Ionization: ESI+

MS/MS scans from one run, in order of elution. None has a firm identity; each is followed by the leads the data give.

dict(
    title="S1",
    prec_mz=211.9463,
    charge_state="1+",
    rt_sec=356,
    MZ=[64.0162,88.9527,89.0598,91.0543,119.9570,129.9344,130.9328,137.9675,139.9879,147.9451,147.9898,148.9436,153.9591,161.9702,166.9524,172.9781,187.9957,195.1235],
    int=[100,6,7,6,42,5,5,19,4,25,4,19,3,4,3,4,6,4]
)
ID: Likely inorganic or metal-containing ion.

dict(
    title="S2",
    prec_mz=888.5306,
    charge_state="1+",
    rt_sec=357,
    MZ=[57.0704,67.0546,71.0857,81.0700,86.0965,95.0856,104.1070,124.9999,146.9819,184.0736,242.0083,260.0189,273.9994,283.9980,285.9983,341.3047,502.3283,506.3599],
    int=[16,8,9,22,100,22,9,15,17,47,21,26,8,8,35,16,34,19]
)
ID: Small ions: 104.1070 C5H14NO+, 95.0856 C7H11+, 86.0965 C5H12N+, 81.0700 C6H9+, 71.0857 C5H11+, 67.0546 C5H7+, 57.0704 C4H9+. Formula: undetermined. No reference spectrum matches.

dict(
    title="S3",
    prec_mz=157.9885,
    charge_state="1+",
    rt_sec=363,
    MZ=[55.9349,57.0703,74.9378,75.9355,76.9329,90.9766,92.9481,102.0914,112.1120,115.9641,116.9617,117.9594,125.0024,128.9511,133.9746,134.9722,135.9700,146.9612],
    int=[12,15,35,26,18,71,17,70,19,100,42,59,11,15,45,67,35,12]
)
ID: Likely inorganic or metal-containing ion.
